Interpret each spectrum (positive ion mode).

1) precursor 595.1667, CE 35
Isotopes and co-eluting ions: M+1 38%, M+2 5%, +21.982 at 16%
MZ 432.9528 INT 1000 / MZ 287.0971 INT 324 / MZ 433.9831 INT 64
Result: Best ion formula, uncertain: C27H31O15+. A better scan would help confirm this. Some main peaks are unassigned, so the spectrum may be mixed. Retention time: 2041 s.

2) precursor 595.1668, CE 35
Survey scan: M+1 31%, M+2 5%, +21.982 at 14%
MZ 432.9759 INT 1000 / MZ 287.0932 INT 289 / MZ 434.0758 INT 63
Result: Best ion formula, uncertain: C27H31O15+. A better scan would help confirm this. Some main peaks are unassigned, so the spectrum may be mixed. Retention time: 2042 s.

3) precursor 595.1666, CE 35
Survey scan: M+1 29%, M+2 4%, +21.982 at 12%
MZ 433.0291 INT 1000 C15H13O15+ (loss of C12H18) / MZ 287.0932 INT 345 C16H15O5+ / MZ 434.1502 INT 47
Result: Best ion formula, uncertain: C27H31O15+. Likely class: Flavonoids. A better scan would help confirm this. Estimated probability 0.82. Retention time: 2043 s.

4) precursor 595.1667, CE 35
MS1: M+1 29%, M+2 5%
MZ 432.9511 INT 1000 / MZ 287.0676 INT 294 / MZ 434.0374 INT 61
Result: Best ion formula, uncertain: C27H31O15+. A better scan would help confirm this. Some main peaks are unassigned, so the spectrum may be mixed. Retention time: 2044 s.

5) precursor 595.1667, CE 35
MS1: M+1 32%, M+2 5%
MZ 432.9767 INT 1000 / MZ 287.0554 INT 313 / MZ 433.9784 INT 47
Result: Best ion formula, uncertain: C27H31O15+. Some main peaks are unassigned, so the spectrum may be mixed. Retention time: 2045 s.

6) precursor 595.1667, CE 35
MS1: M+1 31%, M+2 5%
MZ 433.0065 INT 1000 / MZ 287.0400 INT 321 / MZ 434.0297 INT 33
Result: Best ion formula, uncertain: C27H31O15+. A better scan would help confirm this. Some main peaks are unassigned, so the spectrum may be mixed. Retention time: 2046 s.

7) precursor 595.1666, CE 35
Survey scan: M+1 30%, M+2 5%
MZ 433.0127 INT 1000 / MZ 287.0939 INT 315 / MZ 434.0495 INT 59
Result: Best ion formula, uncertain: C27H31O15+. A better scan would help confirm this. Some main peaks are unassigned, so the spectrum may be mixed. Retention time: 2047 s.

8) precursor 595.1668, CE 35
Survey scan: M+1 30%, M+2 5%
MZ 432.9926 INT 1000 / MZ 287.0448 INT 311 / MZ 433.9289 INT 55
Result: Best ion formula, uncertain: C27H31O15+. A better scan would help confirm this. Some main peaks are unassigned, so the spectrum may be mixed. Retention time: 2048 s.

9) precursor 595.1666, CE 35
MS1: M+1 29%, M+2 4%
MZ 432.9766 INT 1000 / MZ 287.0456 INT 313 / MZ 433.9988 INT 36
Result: Best ion formula, uncertain: C27H31O15+. A better scan would help confirm this. Some main peaks are unassigned, so the spectrum may be mixed. Retention time: 2049 s.

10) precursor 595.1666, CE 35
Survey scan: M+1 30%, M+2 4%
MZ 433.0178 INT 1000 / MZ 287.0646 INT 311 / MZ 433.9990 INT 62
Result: Best ion formula, uncertain: C27H31O15+. A better scan would help confirm this. Some main peaks are unassigned, so the spectrum may be mixed. Retention time: 2050 s.

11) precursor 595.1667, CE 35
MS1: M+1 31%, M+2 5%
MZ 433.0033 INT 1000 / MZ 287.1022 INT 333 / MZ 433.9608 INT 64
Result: Best ion formula, uncertain: C27H31O15+. A better scan would help confirm this. Some main peaks are unassigned, so the spectrum may be mixed. Retention time: 2051 s.

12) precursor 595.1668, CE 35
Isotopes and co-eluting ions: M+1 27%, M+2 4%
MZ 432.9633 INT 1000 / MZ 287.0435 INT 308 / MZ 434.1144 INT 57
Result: Best ion formula, uncertain: C27H31O15+. A better scan would help confirm this. Some main peaks are unassigned, so the spectrum may be mixed. Retention time: 2053 s.

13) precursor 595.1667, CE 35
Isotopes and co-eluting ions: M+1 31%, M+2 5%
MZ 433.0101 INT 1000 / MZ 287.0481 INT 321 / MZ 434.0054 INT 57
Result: Best ion formula, uncertain: C27H31O15+. A better scan would help confirm this. Some main peaks are unassigned, so the spectrum may be mixed. Retention time: 2053 s.

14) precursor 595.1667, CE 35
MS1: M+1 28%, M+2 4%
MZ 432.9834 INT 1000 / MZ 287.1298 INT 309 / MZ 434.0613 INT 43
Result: Best ion formula, uncertain: C27H31O15+. A better scan would help confirm this. Some main peaks are unassigned, so the spectrum may be mixed. Retention time: 2054 s.

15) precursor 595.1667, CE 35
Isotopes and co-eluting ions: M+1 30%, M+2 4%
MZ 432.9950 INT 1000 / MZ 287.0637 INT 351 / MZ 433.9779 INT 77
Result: Best ion formula, uncertain: C27H31O15+. A better scan would help confirm this. Some main peaks are unassigned, so the spectrum may be mixed. Retention time: 2055 s.

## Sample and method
Listed for the study as a whole: Lotus japonicus, blank sample
Mass spectrometer: LTQ-FT (Thermo Fisher Scientific)
Sample: tissue: flower; organism: Lotus japonicus; ecotype: MG-20
Study: Lotus japonicus flower metabolite analysis
